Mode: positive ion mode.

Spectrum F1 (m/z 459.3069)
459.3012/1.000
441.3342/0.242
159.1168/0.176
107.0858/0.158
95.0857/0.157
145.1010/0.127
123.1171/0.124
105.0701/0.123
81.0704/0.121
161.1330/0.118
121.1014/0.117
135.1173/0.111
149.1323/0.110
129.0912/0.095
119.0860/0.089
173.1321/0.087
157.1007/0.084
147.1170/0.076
By mass alone: 173.1321 C13H17+, 161.1330 C12H17+, 159.1168 C12H15+, 157.1007 C12H13+, 149.1323 C11H17+, 147.1170 C11H15+, 145.1010 C11H13+, 135.1173 C10H15+, 129.0912 C7H13O2+, 123.1171 C9H15+, 121.1014 C9H13+, 119.0860 C9H11+, 107.0858 C8H11+, 105.0701 C8H9+, 95.0857 C7H11+, 81.0704 C6H9+. No formula scored well. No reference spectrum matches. Retention 5.2 min.

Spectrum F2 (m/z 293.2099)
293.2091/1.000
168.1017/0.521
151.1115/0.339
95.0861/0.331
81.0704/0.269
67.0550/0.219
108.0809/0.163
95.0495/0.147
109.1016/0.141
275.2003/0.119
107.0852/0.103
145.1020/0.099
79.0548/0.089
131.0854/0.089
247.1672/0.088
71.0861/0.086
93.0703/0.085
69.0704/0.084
Neutral losses: H2O to 275.2003. By mass alone: 131.0854 C10H11+, 109.1016 C8H13+, 107.0852 C8H11+, 95.0861 C7H11+, 95.0495 C6H7O+, 93.0703 C7H9+, 81.0704 C6H9+, 79.0548 C6H7+, 71.0861 C5H11+, 69.0704 C5H9+. No formula scored well. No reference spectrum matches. Retention 5.5 min.

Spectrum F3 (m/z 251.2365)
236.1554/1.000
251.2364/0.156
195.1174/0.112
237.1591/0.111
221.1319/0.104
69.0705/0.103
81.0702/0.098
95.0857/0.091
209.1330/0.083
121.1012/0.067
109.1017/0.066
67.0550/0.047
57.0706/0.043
The ion is C17H31O+. A better scan would help confirm this. Much of the strong signal is not assigned to this ion. Retention 6.6 min.

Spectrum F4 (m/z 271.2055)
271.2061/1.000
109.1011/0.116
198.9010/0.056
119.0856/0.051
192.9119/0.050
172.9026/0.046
Tentative composition C19H27O+. Retention 7.2 min.
Chance of each structure: 8% CC(C=CC=C(C)C=CC1=C(C)CCCC1C)=CC=O as [M+H]+; 3% COC1=CCC2=C(CCC3C2CCC2(C)C(O)CCC32)C1 as [M+H-H2O]+; 89% something else
Peak formulas, by exact mass: 271.2061 C19H27O+ precursor; 119.0856 C9H11+; 109.1011 C8H13+

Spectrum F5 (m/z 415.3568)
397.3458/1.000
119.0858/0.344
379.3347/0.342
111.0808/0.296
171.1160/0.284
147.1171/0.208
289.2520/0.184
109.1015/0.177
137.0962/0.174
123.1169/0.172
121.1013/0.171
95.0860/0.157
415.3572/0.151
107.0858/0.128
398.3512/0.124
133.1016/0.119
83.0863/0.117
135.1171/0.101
Likely formula C28H46O2 ([M+H]+, ion C28H47O2+). Likely class: Steroids and steroid derivatives. Retention 7.4 min.
Peak formulas, by exact mass: 415.3572 C28H47O2+ precursor; 397.3458 C28H45O+; 379.3347 C28H43+; 289.2520 C20H33O+; 171.1160 C13H15+; 147.1171 C11H15+; 137.0962 C9H13O+; 135.1171 C10H15+; 133.1016 C10H13+; 123.1169 C9H15+; 121.1013 C9H13+; 119.0858 C9H11+; 111.0808 C7H11O+; 109.1015 C8H13+; 107.0858 C8H11+; 95.0860 C7H11+; 83.0863 C6H11+

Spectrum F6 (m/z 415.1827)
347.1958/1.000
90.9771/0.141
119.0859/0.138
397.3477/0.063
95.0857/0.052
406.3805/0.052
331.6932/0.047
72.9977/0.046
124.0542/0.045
By mass alone: 119.0859 C9H11+, 95.0857 C7H11+. No formula scored well. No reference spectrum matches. Retention 7.5 min.

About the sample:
Organism or sample type: Rattus norvegicus
MS platform: Q Exactive
Method: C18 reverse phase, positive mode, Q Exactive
Extract: methanol-water methanol-water (1:1)
Treatment: prebiotic diet (GOS and polydextrose)
Material: feces
Strain: Sprague Dawley
Time: time point 2
Latitude and longitude as deposited: 42.06 N, 87.67 W
Project: ONR Primary - Stool and Plasma
Keywords: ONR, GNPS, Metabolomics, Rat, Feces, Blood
